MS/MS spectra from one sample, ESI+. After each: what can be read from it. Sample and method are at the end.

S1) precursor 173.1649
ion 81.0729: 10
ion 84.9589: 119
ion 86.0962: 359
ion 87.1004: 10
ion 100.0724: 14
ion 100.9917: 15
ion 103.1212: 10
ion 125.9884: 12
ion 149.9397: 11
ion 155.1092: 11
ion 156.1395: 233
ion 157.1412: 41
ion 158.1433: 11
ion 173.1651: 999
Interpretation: Best ion formula, uncertain: C9H21N2O+. The call may need more than this one scan. Elutes at 1.4 min.

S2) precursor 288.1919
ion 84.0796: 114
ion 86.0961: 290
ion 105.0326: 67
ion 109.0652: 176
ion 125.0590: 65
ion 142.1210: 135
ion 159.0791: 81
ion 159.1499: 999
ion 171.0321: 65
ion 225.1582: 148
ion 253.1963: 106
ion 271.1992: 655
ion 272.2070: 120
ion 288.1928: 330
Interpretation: Losses from the precursor: C5H7NO3 to 159.1499. Low-mass fragments fit 86.0961 C5H12N+. Elutes at 2.5 min.

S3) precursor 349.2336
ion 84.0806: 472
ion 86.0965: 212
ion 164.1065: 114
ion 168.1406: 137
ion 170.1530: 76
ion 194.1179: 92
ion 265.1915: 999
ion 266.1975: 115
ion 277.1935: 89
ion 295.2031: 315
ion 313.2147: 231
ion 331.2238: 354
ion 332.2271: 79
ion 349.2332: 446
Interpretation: C16H33N2O6+; most likely C16H32N2O6 as [M+H]+. No structure assigned. Estimated probability 0.81. Elutes at 2.6 min.
Assigned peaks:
  349.2332 = precursor
  265.1915 = C15H25N2O2+ (loss of CH8O4)
  170.1530 = C10H20NO+
  164.1065 = C10H14NO+
  86.0965 = C5H12N+
  84.0806 = C5H10N+

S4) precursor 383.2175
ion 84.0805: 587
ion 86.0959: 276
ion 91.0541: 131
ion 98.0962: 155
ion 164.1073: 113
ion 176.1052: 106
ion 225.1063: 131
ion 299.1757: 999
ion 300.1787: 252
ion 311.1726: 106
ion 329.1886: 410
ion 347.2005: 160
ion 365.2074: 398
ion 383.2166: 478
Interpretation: Low-mass fragments fit 98.0962 C6H12N+, 91.0541 C7H7+, 86.0959 C5H12N+, 84.0805 C5H10N+. Elutes at 2.7 min.

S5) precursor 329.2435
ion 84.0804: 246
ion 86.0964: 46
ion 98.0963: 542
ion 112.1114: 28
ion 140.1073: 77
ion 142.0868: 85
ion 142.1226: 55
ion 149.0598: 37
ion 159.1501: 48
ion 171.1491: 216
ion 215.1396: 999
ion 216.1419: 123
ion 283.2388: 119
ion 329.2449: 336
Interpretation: Best ion formula, uncertain: C17H33N2O4+. Estimated probability 0.54. Elutes at 2.9 min.
Assigned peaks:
  329.2449 = precursor
  215.1396 = C10H19N2O3+
  171.1491 = C9H19N2O+
  142.1226 = C8H16NO+
  142.0868 = C7H12NO2+
  140.1073 = C8H14NO+
  98.0963 = C6H12N+
  86.0964 = C5H12N+
  84.0804 = C5H10N+

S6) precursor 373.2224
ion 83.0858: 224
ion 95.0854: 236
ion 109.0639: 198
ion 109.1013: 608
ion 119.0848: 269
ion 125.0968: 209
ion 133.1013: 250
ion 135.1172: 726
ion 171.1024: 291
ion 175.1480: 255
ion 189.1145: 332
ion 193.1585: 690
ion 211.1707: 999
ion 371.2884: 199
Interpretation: The ion is C19H33O7+. Estimated probability 1.00. Elutes at 3.0 min.
Assigned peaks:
  193.1585 = C13H21O+
  175.1480 = C13H19+
  135.1172 = C10H15+
  133.1013 = C10H13+
  125.0968 = C8H13O+
  119.0848 = C9H11+
  109.1013 = C8H13+
  109.0639 = C7H9O+
  95.0854 = C7H11+
  83.0858 = C6H11+

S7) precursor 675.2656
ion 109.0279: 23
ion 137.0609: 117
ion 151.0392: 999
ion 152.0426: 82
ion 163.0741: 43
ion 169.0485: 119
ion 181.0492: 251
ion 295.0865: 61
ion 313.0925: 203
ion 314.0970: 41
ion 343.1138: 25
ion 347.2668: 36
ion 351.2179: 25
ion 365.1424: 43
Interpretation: Tentatively COc1cc(CC(CO)C(CO)Cc2ccc(OC3OC(COC(=O)c4ccc(O)c(OC)c4)C(O)C(O)C3O)c(OC)c2)ccc1O or a related isomer (C34H42O14, [M+H]+). Estimated probability 0.52. Elutes at 3.1 min.
Structure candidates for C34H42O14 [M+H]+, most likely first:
  COc1cc(CC(CO)C(CO)Cc2ccc(OC3OC(COC(=O)c4ccc(O)c(OC)c4)C(O)C(O)C3O)c(OC)c2)ccc1O (41%)
  none of these (59%)
Assigned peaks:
  181.0492 = C9H9O4+
  169.0485 = C8H9O4+
  151.0392 = C8H7O3+

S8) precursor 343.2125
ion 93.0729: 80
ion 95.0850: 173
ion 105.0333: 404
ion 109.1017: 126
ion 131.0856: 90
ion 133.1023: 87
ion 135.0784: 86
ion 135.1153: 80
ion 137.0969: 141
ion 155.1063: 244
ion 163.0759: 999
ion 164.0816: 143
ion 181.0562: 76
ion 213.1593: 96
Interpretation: Best ion formula, uncertain: C18H31O6+. This scan alone may not settle the call. Estimated probability 0.81. Elutes at 3.3 min.
Assigned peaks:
  163.0759 = C10H11O2+
  155.1063 = C9H15O2+
  131.0856 = C10H11+
  109.1017 = C8H13+
  105.0333 = C7H5O+
  95.0850 = C7H11+

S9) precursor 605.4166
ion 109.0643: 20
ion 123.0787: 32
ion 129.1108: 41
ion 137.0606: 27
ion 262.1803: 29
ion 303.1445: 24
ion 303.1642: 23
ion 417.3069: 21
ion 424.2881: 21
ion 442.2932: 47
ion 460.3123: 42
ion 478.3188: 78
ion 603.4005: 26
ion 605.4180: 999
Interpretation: Low-mass fragments fit 109.0643 C7H9O+. Elutes at 3.3 min.

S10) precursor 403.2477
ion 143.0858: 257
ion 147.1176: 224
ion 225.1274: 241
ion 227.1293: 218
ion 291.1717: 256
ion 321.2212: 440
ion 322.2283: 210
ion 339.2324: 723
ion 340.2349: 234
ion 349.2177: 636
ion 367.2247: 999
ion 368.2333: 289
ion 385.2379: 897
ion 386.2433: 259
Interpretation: C24H35O5+; most likely C24H34O5 as [M+H]+. No structure assigned. Elutes at 3.6 min.

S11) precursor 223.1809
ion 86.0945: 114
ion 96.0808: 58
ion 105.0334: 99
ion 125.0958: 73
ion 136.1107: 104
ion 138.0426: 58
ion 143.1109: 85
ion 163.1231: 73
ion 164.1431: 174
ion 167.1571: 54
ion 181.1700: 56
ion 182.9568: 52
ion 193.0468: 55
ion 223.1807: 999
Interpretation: Losses from the precursor: C2H2O to 181.1700. Low-mass fragments fit 164.1431 C11H18N+, 163.1231 C10H15N2+, 125.0958 C8H13O+, 96.0808 C6H10N+. Elutes at 3.6 min.

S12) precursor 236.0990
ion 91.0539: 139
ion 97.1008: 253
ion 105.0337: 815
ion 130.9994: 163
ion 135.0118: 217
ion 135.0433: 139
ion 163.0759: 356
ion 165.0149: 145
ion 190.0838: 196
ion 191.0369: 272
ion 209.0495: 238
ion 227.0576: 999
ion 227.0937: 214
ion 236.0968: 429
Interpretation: No annotation. Elutes at 3.7 min.

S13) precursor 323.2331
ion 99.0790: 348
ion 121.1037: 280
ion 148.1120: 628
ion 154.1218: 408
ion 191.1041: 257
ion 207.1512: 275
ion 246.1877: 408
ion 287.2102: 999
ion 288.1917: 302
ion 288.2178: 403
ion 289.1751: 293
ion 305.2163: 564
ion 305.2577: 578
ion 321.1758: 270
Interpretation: Losses from the precursor: 2 H2O to 287.2102. Low-mass fragments fit 148.1120 C10H14N+. Elutes at 3.8 min.

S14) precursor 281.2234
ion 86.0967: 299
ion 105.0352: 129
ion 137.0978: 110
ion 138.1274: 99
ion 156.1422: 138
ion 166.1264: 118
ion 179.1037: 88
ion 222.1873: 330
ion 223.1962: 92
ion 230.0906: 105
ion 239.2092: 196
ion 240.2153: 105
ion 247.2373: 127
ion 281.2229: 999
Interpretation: Low-mass fragments fit 138.1274 C9H16N+, 86.0967 C5H12N+. Elutes at 3.8 min.

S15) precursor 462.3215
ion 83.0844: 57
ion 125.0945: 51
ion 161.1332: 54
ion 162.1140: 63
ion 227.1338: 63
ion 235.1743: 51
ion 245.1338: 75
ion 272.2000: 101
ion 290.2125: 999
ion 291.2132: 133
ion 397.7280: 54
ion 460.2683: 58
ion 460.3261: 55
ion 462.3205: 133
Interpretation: Best ion formula, uncertain: C27H44NO5+. Elutes at 3.9 min.

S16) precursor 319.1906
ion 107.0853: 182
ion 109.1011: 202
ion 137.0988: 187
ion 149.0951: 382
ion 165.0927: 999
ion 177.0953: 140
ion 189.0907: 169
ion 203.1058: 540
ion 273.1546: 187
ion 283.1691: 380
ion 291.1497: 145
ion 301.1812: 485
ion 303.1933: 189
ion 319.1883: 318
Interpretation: C19H27O4+; most likely C19H26O4 as [M+H]+. No structure assigned. Elutes at 4.0 min.

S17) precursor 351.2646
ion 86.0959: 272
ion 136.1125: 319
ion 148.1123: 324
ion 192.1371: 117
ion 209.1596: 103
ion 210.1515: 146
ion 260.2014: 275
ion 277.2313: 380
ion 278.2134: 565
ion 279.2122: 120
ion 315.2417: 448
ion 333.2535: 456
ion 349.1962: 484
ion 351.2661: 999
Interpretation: Losses from the precursor: H2O to 333.2535, 2 H2O to 315.2417, C3H9NO2 to 260.2014. Low-mass fragments fit 148.1123 C10H14N+, 86.0959 C5H12N+. Elutes at 4.2 min.

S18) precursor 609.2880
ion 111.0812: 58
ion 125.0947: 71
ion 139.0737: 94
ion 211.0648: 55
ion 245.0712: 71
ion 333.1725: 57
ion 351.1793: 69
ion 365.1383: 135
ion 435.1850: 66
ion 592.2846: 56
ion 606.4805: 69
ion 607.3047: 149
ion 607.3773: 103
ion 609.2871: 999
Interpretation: Unassigned. Elutes at 4.2 min.

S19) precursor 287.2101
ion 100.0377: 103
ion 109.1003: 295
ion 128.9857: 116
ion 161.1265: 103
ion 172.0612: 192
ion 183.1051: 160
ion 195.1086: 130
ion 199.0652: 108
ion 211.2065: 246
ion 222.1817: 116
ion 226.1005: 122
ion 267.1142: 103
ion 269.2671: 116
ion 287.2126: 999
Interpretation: No confident match or formula. Elutes at 4.7 min.

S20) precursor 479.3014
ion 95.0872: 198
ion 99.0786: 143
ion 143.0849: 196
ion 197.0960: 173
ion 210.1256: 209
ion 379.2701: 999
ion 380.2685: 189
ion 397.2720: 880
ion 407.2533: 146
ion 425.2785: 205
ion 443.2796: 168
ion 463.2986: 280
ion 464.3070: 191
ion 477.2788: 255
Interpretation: Best ion formula, uncertain: C27H43O7+. Elutes at 4.7 min.

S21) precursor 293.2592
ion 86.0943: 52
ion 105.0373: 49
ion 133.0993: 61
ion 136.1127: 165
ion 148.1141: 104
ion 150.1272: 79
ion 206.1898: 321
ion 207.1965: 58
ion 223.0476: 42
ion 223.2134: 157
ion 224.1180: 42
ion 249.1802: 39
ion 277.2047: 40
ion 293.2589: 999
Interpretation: Low-mass fragments fit 150.1272 C10H16N+. Elutes at 5.3 min.

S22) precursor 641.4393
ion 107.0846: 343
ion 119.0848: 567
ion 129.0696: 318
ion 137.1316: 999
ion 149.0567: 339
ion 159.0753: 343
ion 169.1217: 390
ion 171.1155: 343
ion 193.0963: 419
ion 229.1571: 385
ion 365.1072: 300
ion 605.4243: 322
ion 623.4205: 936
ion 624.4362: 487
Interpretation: Best ion formula, uncertain: C37H62NaO7+. Elutes at 5.4 min.

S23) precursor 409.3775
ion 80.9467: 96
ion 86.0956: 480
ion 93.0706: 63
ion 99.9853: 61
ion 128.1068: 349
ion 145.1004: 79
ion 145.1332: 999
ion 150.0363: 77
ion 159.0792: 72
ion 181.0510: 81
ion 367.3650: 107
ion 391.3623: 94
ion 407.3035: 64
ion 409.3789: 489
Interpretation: Losses from the precursor: C2H2O to 367.3650. Low-mass fragments fit 145.1332 C7H17N2O+, 128.1068 C7H14NO+. Elutes at 6.6 min.

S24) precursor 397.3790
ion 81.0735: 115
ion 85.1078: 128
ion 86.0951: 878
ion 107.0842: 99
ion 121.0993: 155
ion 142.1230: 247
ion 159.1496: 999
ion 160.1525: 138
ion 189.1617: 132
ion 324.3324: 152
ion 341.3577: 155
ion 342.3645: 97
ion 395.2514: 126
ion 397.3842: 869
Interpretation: No confident match or formula. Elutes at 6.7 min.

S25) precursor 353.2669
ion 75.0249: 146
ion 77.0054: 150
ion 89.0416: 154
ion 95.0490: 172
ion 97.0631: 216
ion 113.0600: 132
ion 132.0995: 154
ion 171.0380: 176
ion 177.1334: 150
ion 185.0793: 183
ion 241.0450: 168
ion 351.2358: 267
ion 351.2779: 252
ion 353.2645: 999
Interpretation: The ion is C19H38NaO4+. Another ion of the same compound would help confirm this. Much of the strong signal is not assigned to this ion. Elutes at 6.8 min.

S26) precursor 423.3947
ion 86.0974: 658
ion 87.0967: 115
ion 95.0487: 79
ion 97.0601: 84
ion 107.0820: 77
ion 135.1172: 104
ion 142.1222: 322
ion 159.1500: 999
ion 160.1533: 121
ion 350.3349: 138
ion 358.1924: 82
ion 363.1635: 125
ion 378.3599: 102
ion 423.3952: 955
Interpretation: Low-mass fragments fit 142.1222 C8H16NO+, 95.0487 C6H7O+. Elutes at 6.9 min.

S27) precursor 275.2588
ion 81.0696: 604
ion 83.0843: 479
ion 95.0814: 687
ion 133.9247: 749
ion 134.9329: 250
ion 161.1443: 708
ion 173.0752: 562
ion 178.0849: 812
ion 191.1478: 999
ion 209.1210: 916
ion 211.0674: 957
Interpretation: Best ion formula, uncertain: C16H35O3+. May be an in-source fragment. Elutes at 7.3 min.

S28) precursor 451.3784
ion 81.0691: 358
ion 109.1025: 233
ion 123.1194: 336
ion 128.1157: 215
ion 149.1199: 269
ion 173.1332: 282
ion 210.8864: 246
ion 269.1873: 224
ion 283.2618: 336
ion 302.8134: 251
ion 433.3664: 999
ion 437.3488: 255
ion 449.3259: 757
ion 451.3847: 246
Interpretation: Best ion formula, uncertain: C28H51O4+. Much of the strong signal is not assigned to this ion. Elutes at 7.3 min.

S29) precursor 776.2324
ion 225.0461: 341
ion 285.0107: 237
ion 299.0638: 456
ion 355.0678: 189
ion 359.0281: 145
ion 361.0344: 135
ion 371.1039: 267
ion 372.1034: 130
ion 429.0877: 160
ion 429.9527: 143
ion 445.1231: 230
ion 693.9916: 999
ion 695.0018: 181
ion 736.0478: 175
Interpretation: Reads as siloxane background ion. This scan alone may not settle the call. Estimated probability 0.93. Elutes at 9.0 min.

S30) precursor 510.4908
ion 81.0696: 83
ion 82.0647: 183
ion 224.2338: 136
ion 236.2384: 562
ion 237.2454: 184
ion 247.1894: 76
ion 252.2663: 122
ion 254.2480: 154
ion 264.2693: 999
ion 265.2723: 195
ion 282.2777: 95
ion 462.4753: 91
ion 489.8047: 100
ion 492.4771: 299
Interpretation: Low-mass fragments fit 82.0647 C5H8N+, 81.0696 C6H9+. Elutes at 9.3 min.

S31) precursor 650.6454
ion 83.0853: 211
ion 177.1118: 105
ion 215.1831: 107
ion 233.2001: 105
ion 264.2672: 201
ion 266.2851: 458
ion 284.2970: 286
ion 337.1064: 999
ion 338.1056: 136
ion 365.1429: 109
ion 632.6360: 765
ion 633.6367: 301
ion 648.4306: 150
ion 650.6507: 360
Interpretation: Best ion formula, uncertain: C42H84NO3+. Elutes at 9.4 min.

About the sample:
Source: Homo sapiens
Mass spectrometer: maXis
Extract: ethanol extraction
Material: stool
Recent antibiotic use: <1 month
Project: CMI - UVA Fecal Metabolomics 10.11.2018
